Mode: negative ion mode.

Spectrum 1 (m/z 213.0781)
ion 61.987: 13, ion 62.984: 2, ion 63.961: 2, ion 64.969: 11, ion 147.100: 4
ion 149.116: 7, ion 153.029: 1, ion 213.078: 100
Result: Reads as inorganic or metal-containing ion. This scan alone may not settle the call. RT 600 s. CE 30.

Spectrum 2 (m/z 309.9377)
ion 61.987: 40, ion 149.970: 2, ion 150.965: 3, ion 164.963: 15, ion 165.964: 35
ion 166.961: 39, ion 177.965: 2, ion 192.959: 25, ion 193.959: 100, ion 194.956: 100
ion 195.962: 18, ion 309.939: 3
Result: Reads as inorganic or metal-containing ion. RT 602 s. CE 30.

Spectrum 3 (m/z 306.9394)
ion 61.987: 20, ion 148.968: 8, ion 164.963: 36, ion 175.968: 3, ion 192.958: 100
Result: Reads as inorganic or metal-containing ion. RT 602 s. CE 30.

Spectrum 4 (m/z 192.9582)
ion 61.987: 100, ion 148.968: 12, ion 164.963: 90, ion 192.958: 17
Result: Reads as inorganic or metal-containing ion. This scan alone may not settle the call. RT 602 s. CE 30.

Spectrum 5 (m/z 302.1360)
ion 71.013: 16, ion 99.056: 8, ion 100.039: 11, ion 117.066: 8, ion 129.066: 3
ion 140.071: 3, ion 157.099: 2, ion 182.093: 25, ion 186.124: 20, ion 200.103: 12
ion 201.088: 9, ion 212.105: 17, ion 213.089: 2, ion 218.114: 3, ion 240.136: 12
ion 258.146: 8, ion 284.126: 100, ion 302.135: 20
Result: Best ion formula, uncertain: C12H20N3O6-. RT 602 s. CE 30.

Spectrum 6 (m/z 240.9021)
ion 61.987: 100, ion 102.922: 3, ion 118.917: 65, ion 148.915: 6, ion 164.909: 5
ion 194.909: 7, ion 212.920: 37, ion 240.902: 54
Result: Reads as inorganic or metal-containing ion. RT 603 s. CE 30.

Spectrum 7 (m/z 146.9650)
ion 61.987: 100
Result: Reads as inorganic or metal-containing ion. This scan alone may not settle the call. RT 603 s. CE 30.

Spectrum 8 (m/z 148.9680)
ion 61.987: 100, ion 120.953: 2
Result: Reads as inorganic or metal-containing ion. RT 603 s. CE 30.

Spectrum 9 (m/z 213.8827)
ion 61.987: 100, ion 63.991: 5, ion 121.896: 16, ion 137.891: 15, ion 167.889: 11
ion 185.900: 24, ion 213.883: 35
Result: Reads as inorganic or metal-containing ion. RT 603 s. CE 30.

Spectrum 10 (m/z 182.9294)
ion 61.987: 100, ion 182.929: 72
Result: Reads as inorganic or metal-containing ion. This scan alone may not settle the call. RT 604 s. CE 30.

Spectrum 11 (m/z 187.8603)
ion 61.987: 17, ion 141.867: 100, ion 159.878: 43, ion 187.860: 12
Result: Reads as inorganic or metal-containing ion. RT 604 s. CE 30.

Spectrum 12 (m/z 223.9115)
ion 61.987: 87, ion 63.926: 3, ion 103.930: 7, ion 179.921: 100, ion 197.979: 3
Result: Reads as inorganic or metal-containing ion. RT 604 s. CE 30.

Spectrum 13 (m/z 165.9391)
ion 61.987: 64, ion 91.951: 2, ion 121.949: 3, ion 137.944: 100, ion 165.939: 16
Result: Reads as inorganic or metal-containing ion. RT 604 s. CE 30.

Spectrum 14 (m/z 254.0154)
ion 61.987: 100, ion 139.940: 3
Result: Reads as inorganic or metal-containing ion. RT 605 s. CE 30.

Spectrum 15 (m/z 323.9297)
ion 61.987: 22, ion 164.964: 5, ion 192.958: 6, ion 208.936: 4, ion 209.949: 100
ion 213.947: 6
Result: Reads as inorganic or metal-containing ion. RT 605 s. CE 30.

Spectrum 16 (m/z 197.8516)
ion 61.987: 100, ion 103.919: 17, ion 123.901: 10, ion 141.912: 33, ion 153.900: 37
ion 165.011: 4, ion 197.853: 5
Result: Reads as inorganic or metal-containing ion. RT 606 s. CE 30.

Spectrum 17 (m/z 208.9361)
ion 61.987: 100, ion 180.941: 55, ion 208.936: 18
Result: Reads as inorganic or metal-containing ion. RT 606 s. CE 30.

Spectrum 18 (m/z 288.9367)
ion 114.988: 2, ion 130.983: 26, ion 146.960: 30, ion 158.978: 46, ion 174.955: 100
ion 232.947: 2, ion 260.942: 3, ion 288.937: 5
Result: Reads as inorganic or metal-containing ion. RT 606 s. CE 30.

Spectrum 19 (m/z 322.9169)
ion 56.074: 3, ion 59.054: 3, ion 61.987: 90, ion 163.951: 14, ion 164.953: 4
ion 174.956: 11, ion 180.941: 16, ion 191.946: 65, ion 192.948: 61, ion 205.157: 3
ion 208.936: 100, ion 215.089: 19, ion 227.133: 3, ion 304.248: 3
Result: Reads as inorganic or metal-containing ion. RT 606 s. CE 30.

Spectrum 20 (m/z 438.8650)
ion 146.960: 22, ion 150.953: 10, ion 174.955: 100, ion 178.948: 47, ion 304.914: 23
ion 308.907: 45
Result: Reads as inorganic or metal-containing ion. RT 608 s. CE 30.

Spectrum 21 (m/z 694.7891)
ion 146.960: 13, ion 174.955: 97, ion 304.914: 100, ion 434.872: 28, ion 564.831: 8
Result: Reads as inorganic or metal-containing ion. RT 608 s. CE 30.

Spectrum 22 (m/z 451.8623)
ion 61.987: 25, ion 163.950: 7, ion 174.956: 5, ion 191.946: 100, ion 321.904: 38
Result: Reads as inorganic or metal-containing ion. RT 609 s. CE 30.

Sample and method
Species: Arabidopsis thaliana
Mass spectrometer: Thermo Q Exactive HF hybrid Orbitrap
This injection: material: plant tissue; method: HILIC amide, negative mode
Title: Arabidopsis Nit1 knockout metabolomics
Accession: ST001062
